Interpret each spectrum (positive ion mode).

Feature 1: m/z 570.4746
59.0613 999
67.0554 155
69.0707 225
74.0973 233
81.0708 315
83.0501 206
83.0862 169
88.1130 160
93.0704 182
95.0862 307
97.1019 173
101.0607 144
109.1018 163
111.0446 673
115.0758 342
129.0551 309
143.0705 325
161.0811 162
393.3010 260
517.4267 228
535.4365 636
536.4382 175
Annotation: Small ions: 109.1018 C8H13+, 101.0607 C5H9O2+, 97.1019 C7H13+, 95.0862 C7H11+, 93.0704 C7H9+, 88.1130 C5H14N+, 83.0862 C6H11+, 83.0501 C5H7O+, 81.0708 C6H9+, 74.0973 C4H12N+, 69.0707 C5H9+, 67.0554 C5H7+, 59.0613 C2H7N2+. tR 221 s.

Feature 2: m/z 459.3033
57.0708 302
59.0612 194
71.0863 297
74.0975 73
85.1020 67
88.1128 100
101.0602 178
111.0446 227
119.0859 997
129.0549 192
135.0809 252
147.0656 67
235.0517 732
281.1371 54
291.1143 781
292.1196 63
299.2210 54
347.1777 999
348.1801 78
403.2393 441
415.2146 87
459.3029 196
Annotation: Best ion formula, uncertain: C28H44O3P+. tR 241 s.
Ranked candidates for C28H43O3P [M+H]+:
- 0.33 bis(2,4-ditert-butylphenyl) hydrogen phosphite, CC(C)(C)c1ccc(OP(O)Oc2ccc(C(C)(C)C)cc2C(C)(C)C)c(C(C)(C)C)c1
- 0.67 not listed
Fragment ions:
- m/z 459.3029 C28H44O3P+ precursor
- m/z 403.2393 C24H36O3P+ (loss of C4H8)
- m/z 347.1777 C20H28O3P+
- m/z 291.1143 C16H20O3P+
- m/z 235.0517 C12H12O3P+
- m/z 119.0859 C9H11+
- m/z 85.1020 C6H13+
- m/z 71.0863 C5H11+
- m/z 57.0708 C4H9+

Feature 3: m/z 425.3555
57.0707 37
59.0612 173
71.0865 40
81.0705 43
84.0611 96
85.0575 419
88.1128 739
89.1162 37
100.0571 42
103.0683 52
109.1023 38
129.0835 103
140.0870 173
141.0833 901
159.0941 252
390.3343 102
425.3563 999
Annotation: Small ions: 88.1128 C5H14N+, 59.0612 C2H7N2+. tR 210 s.

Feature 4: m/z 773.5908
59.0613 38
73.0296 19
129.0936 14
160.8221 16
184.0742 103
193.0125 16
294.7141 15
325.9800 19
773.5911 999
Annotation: Small ions: 73.0296 C3H5O2+, 59.0613 C2H7N2+. tR 210 s.

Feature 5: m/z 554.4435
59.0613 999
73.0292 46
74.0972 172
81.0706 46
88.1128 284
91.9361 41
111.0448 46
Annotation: Small ions: 88.1128 C5H14N+, 74.0972 C4H12N+, 59.0613 C2H7N2+. tR 213 s.

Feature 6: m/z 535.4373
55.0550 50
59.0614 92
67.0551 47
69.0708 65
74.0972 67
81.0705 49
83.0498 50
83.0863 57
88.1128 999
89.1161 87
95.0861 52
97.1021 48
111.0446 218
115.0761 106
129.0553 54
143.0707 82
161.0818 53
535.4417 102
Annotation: Small ions: 95.0861 C7H11+, 88.1128 C5H14N+, 83.0863 C6H11+, 74.0972 C4H12N+, 69.0708 C5H9+, 59.0614 C2H7N2+, 55.0550 C4H7+. tR 225 s.

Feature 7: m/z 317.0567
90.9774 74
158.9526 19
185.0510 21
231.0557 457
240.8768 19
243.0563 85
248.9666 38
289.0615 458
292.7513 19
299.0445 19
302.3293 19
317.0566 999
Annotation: Losses from the precursor: CO to 289.0615, C2H2O3 to 243.0563, C3H2O3 to 231.0557. Candidate ion formulas, none certain: C12H15Cl2N4O2+ (65% of fragment height); C13H14N2NaO4S+ (65% of fragment height). tR 241 s.

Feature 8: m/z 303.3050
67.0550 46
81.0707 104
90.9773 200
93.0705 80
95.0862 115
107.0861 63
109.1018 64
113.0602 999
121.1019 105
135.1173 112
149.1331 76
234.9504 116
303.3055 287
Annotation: Best ion formula, uncertain: C22H39+. May be an in-source fragment. Some main peaks are unassigned, so the spectrum may be mixed. tR 259 s.

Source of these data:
Source: Homo sapiens
Study design: Plasma lipidomics to find lipid biomarkers for non-invasive diagnosis of malignant brain gliomas versus healthy controls. Untargeted LC-MS discovery cohort was analysed, with pooled plasma QC samples run throughout.
Material: plasma
Extract: chloroform/methanol (2:1)
Project: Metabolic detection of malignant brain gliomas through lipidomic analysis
